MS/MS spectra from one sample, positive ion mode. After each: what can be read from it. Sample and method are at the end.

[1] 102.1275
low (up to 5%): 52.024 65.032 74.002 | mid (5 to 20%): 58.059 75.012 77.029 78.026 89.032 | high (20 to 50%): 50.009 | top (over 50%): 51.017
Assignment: Ion formula probably C6H16N+. Some main peaks are unassigned, so the spectrum may be mixed. Observed at 138 s.

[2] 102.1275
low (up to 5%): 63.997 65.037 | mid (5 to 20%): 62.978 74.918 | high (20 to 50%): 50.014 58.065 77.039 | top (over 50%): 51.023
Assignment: Ion C6H16N+, likely [M+H]+ of C6H15N; structure open. Observed at 134 s.

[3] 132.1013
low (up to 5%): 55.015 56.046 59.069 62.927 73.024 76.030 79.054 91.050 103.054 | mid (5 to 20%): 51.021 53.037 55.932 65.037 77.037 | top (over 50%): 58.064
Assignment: Ion formula C6H14NO2+; adduct and structure open. This scan alone may not settle the call. Observed at 137 s.
Ranked candidates: (3-hydroxy-2-oxopropyl)-trimethylazanium, C[N+](C)(C)CC(=O)CO as [M]+, p=4% | Alanine betaine, CC(C(=O)[O-])[N+](C)(C)C as [M]+, p=4% | (2-methoxy-2-oxoethyl)-trimethylazanium, COC(=O)C[N+](C)(C)C as [M]+, p=3% | none of these, p=89%

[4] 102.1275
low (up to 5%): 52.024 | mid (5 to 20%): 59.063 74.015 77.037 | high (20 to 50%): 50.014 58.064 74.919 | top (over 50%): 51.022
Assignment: Ion C6H16N+, likely [M+H]+ of C6H15N; structure open. Observed at 137 s.

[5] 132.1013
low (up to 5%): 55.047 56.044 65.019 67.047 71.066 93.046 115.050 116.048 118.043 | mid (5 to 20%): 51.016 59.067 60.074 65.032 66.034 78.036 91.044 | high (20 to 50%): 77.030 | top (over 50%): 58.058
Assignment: Ion formula C6H14NO2+; adduct and structure open. This scan alone may not settle the call. Some main peaks are unassigned, so the spectrum may be mixed. Observed at 138 s.

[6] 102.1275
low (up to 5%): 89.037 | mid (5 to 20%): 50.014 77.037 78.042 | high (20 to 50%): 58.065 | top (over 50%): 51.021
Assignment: Ion formula C6H16N+; adduct and structure open. This scan alone may not settle the call. Some main peaks are unassigned, so the spectrum may be mixed. Observed at 136 s.

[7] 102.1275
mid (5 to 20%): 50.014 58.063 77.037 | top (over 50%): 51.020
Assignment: Ion formula C6H16N+; adduct and structure open. This scan alone may not settle the call. Some main peaks are unassigned, so the spectrum may be mixed. Observed at 137 s.

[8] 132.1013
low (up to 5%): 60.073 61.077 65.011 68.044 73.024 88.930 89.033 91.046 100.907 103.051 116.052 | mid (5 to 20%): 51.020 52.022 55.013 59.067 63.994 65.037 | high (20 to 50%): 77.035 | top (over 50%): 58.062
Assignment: Ion formula C6H14NO2+; adduct and structure open. This scan alone may not settle the call. Some main peaks are unassigned, so the spectrum may be mixed. Observed at 139 s.

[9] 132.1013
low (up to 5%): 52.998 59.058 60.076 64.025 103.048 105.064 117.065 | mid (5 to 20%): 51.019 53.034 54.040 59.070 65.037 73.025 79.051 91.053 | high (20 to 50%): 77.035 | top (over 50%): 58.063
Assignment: Ion formula C6H14NO2+; adduct and structure open. This scan alone may not settle the call. Some main peaks are unassigned, so the spectrum may be mixed. Observed at 134 s.

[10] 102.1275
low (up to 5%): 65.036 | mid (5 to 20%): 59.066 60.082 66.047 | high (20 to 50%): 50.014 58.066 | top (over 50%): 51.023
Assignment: Peaks explained: 60.082 C3H10N+, 58.066 C3H8N+. Ion C6H16N+, likely [M+H]+ of C6H15N; structure open. Observed at 135 s.

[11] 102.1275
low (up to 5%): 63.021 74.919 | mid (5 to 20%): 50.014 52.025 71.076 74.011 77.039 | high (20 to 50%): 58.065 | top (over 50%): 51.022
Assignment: Ion C6H16N+, likely [M+H]+ of C6H15N; structure open. Observed at 135 s.

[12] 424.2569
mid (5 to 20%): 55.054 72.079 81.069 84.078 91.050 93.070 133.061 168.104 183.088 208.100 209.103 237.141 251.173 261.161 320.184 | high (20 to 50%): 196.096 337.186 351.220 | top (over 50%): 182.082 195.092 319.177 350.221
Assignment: Fragments with one fitting formula: 93.070 C7H9+, 55.054 C4H7+. Observed at 136 s.

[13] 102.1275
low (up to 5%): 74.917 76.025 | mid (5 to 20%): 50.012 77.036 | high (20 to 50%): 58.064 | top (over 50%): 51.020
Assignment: Ion formula C6H16N+; adduct and structure open. This scan alone may not settle the call. Some main peaks are unassigned, so the spectrum may be mixed. Observed at 134 s.

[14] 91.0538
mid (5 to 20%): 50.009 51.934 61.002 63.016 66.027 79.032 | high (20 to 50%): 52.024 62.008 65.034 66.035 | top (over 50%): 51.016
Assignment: Ion formula probably C7H7+. This scan alone may not settle the call. Some main peaks are unassigned, so the spectrum may be mixed. Observed at 138 s.

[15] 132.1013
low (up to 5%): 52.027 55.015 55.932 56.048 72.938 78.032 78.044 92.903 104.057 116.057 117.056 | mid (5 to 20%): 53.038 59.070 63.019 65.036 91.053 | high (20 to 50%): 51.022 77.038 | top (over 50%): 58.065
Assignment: Ion formula C6H14NO2+; adduct and structure open. This scan alone may not settle the call. Observed at 134 s.
Ranked candidates: (3-hydroxy-2-oxopropyl)-trimethylazanium, C[N+](C)(C)CC(=O)CO as [M]+, p=4% | Alanine betaine, CC(C(=O)[O-])[N+](C)(C)C as [M]+, p=4% | (2-methoxy-2-oxoethyl)-trimethylazanium, COC(=O)C[N+](C)(C)C as [M]+, p=3% | none of these, p=89%

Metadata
Study organism: Marine sponges, algae and tunicates
Study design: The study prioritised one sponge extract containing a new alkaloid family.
Method: UPLC-QTOF MS/MS, Agilent 6545
Material: marine sponge n-BuOH extract
Extract: n-BuOH partition of EtOH extract
Dataset: Marine Specimens Lab
